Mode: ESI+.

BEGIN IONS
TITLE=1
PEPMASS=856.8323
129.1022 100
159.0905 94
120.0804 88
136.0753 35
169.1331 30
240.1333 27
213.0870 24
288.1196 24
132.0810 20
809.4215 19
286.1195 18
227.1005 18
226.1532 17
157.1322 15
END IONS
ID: Low-mass fragments fit 169.1331 C9H17N2O+, 159.0905 C10H11N2+, 136.0753 C8H10NO+, 132.0810 C9H10N+. Elutes at 7.1 min.

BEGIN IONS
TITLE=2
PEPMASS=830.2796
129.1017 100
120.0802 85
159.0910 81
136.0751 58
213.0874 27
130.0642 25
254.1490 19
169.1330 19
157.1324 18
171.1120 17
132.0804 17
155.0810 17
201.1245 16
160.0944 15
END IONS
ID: Low-mass fragments fit 169.1330 C9H17N2O+, 159.0910 C10H11N2+, 155.0810 C7H11N2O2+, 136.0751 C8H10NO+, 132.0804 C9H10N+, 130.0642 C9H8N+. Elutes at 7.0 min.

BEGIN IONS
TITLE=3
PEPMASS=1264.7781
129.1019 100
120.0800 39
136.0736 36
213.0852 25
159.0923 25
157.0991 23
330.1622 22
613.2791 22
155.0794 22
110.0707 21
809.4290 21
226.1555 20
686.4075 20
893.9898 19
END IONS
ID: Low-mass fragments fit 110.0707 C5H8N3+. Elutes at 7.1 min.

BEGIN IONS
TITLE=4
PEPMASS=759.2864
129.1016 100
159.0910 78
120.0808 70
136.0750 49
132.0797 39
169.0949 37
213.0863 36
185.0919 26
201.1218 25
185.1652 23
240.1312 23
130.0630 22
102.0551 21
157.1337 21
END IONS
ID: Low-mass fragments fit 159.0910 C10H11N2+, 157.1337 C8H17N2O+, 132.0797 C9H10N+, 102.0551 C4H8NO2+. Elutes at 7.1 min.

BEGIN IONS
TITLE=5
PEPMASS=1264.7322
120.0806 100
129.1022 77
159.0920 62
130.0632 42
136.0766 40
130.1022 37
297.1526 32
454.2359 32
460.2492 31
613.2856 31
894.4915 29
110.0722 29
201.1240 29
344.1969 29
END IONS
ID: Unknown. Elutes at 7.1 min.

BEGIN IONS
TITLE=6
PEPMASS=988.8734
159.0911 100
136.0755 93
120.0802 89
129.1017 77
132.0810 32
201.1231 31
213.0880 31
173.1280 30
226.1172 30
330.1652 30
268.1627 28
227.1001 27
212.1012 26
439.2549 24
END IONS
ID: Low-mass fragments fit 173.1280 C8H17N2O2+, 159.0911 C10H11N2+, 136.0755 C8H10NO+, 132.0810 C9H10N+. Elutes at 7.1 min.

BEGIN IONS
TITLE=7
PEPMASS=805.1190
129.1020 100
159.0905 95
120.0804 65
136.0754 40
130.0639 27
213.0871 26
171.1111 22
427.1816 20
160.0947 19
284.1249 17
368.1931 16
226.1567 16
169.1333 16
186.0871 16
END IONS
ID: Low-mass fragments fit 169.1333 C9H17N2O+, 159.0905 C10H11N2+, 136.0754 C8H10NO+, 130.0639 C9H8N+. Elutes at 7.0 min.

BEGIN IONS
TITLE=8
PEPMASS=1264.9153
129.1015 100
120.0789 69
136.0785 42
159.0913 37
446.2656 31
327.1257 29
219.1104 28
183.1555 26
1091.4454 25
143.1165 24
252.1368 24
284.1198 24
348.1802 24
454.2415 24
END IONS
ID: Low-mass fragments fit 159.0913 C10H11N2+. Elutes at 7.1 min.

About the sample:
Organism or sample type: Homo sapiens
Mass spectrometer: maXis
Preparation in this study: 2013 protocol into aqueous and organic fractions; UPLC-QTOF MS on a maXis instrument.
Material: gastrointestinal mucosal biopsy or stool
Method: aqueous extract, maXis
Dataset: Human dataset
Keywords: Human, Gastrointestinal tract
Repository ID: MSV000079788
